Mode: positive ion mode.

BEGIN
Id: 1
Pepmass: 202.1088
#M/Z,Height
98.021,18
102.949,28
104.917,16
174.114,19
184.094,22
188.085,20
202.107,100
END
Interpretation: The ion is C9H16NO4+. A better scan would help confirm this. Observed at 0.8 min.

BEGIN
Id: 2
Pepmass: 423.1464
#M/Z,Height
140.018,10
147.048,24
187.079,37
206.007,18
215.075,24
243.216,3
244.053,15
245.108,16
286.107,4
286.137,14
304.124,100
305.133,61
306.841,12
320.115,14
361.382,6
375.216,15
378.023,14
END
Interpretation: Tentative formulas, best first: C16H27N2O9S+ (79% of fragment height). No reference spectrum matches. Observed at 0.8 min.

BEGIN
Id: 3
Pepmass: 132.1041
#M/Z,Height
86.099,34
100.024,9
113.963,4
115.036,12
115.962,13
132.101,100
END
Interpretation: Tentative composition C6H14NO2+. Observed at 0.8 min.

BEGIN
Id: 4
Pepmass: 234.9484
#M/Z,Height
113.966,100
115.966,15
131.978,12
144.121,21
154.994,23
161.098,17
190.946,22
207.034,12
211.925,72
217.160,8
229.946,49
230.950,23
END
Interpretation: Likely inorganic or metal-containing ion. A better scan would help confirm this. Observed at 0.8 min.

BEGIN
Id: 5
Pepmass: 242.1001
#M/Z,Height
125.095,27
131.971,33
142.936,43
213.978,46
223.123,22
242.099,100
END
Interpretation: The ion is C9H17NNaO5+. This ion alone may not settle the call. Much of the strong signal is not assigned to this ion. Observed at 0.9 min.

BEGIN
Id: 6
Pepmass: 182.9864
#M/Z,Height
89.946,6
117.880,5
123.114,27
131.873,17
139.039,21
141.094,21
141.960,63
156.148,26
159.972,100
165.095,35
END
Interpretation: Likely inorganic or metal-containing ion. A better scan would help confirm this. Observed at 0.9 min.

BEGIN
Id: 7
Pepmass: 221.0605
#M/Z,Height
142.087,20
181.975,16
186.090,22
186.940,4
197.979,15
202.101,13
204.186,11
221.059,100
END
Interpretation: The ion is C10H10ClN4+. A better scan would help confirm this. Observed at 1.1 min.

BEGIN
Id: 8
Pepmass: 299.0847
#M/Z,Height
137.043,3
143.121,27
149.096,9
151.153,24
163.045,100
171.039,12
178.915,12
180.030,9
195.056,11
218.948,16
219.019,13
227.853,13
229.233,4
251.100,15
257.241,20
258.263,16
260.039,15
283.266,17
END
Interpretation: Tentative composition C11H15N4O4S+. A better scan would help confirm this. Observed at 1.8 min.

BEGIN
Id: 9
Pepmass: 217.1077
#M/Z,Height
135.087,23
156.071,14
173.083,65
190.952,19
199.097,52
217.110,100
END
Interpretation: Tentative composition C10H17O5+. This ion alone may not settle the call. Observed at 2.2 min.
Peaks:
- 173.083 C8H13O4+ (C2H4O lost)
- 199.097 C10H15O4+ (H2O lost)
- 217.110 C10H17O5+ (precursor)

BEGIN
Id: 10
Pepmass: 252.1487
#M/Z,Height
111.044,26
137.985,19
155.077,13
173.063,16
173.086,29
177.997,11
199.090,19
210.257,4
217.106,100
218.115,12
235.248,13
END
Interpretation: Tentative composition C10H22NO6+. This ion alone may not settle the call. Observed at 2.2 min.
Peaks:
- 111.044 C6H7O2+
- 217.106 C10H17O5+ (H2O + NH3 lost)

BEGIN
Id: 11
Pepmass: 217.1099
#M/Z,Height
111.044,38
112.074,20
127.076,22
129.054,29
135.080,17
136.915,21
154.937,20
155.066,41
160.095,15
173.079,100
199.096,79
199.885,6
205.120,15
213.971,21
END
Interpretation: The ion is C10H17O5+. A better scan would help confirm this. Observed at 2.2 min.

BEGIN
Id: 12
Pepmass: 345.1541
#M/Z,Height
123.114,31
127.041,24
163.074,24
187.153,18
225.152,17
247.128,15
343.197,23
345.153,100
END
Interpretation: [M+Na]+ of C14H26O8; best candidate, uncertain: bis[2-(2-hydroxyethoxy)ethyl] hexanedioate, O=C(CCCCC(=O)OCCOCCO)OCCOCCO. This ion alone may not settle the call. Observed at 2.7 min.
Peaks:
- 127.041 C6H7O3+
- 345.153 C14H26NaO8+ (precursor)

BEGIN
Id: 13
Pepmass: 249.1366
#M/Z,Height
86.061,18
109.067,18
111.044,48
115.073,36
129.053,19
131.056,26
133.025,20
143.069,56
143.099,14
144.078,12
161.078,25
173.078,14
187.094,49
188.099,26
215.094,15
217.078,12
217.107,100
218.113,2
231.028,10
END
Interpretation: Small ions: 86.061 C4H8NO+. No formula scored well. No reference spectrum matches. Observed at 2.8 min.

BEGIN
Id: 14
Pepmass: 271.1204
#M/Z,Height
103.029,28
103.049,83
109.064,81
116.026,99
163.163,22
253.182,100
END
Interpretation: Losses from the precursor: C6H10O5 to 109.064. Small ions: 103.049 C3H7N2O2+. No formula scored well. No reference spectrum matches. Observed at 2.8 min.

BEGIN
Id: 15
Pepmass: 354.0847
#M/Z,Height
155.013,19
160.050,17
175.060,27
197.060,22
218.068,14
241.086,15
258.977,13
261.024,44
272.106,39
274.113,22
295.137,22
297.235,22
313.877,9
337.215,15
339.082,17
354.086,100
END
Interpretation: Tentative formulas, best first: C16H20NO4S2+ (59% of fragment height). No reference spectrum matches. Observed at 2.9 min.

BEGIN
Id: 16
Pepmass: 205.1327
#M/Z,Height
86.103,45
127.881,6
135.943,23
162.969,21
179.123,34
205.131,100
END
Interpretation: The ion is C10H18N2NaO+. This ion alone may not settle the call. Observed at 3.1 min.

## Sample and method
Species: Homo sapiens
MS platform: maXis
Preparation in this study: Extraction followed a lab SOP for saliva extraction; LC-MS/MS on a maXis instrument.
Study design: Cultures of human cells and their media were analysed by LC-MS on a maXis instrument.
Method: maXis
Material: cell culture
Dataset: Human cell cultures
